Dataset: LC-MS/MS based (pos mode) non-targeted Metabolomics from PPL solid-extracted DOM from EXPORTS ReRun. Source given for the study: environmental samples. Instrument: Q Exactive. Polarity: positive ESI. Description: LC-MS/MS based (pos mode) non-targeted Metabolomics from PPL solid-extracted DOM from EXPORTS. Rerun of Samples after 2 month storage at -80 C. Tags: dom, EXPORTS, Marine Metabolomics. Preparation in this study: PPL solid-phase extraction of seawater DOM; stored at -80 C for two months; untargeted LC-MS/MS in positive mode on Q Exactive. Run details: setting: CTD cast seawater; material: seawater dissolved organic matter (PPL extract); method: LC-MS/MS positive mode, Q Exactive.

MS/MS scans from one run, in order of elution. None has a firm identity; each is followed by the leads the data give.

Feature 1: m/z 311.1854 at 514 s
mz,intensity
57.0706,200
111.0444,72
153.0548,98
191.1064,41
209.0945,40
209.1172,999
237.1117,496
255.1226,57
Fragment formulas: 209.1172 C12H17O3+, 57.0706 C4H9+. Ion C17H27O5+, likely [M+H]+ of C17H26O5; structure open.

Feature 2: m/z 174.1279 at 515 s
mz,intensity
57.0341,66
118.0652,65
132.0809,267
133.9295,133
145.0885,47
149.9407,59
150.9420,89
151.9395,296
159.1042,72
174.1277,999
Assigned ions: 132.0809 C9H10N+, 118.0652 C8H8N+. The ion is C12H16N+.

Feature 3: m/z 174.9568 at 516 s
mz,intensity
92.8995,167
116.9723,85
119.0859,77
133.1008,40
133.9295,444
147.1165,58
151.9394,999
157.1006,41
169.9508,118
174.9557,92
Reads as inorganic or metal-containing ion.

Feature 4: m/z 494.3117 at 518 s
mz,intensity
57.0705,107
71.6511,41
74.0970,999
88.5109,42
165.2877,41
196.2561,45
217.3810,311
Ion formula probably C27H44NO7+. Another ion of the same compound would help confirm this.

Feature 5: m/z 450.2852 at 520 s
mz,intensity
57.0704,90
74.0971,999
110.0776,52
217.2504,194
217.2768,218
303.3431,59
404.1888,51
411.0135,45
Ion formula probably C25H40NO6+. This scan alone may not settle the call.

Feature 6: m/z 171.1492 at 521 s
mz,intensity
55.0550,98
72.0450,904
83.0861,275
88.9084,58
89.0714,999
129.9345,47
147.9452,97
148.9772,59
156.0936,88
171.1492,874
Peaks explained: 89.0714 C3H9N2O+, 83.0861 C6H11+, 72.0450 C3H6NO+. Ion C9H19N2O+, likely [M+H]+ of C9H18N2O; structure open.
Candidates for C9H18N2O [M+H]+, with the chance of each: 3-Cyclohexyl-1,1-dimethylurea, CN(C)C(=O)NC1CCCCC1: 0.14; none of these: 0.86

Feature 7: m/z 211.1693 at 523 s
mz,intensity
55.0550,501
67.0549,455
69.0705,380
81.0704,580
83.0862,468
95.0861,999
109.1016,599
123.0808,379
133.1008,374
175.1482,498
Peaks explained: 109.1016 C8H13+, 95.0861 C7H11+. Likely the lipid FA 13:1;O (C13H24O3, [M+H-H2O]+).

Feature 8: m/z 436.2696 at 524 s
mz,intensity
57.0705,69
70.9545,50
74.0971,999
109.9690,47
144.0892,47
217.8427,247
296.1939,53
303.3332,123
Formula candidates: C24H38NO6+ (42% of fragment height). Fragments with one fitting formula: 74.0971 C4H12N+, 57.0705 C4H9+.

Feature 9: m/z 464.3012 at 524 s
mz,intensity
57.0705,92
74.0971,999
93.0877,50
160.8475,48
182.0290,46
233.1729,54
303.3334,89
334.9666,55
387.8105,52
The ion is C26H42NO6+. This scan alone may not settle the call.

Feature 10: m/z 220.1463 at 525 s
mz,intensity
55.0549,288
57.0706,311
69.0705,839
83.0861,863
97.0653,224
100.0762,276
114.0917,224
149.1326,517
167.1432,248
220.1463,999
Fragments with one fitting formula: 149.1326 C11H17+, 83.0861 C6H11+, 69.0705 C5H9+.

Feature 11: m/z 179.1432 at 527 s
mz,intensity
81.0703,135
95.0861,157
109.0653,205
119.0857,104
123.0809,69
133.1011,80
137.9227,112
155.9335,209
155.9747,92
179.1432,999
Ion C12H19O+, likely [M+H]+ of C12H18O; structure open.

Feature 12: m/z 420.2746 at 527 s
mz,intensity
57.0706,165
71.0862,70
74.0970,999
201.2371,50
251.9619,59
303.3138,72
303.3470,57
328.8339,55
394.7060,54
Ion formula probably C24H38NO5+. This scan alone may not settle the call.

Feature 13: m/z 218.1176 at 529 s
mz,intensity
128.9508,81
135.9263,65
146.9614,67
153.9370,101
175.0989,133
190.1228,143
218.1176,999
The ion is C13H16NO2+.

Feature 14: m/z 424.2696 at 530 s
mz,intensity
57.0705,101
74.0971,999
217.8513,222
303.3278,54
Fragments: 74.0971 C4H12N+, 57.0705 C4H9+. Ion formula probably C23H38NO6+.

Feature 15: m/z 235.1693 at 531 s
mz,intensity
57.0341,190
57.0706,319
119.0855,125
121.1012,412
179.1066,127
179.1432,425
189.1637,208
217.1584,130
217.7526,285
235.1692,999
Peaks explained: 179.1432 C12H19O+, 121.1012 C9H13+. Ion C15H23O2+, likely [M+H]+ of C15H22O2; structure open.
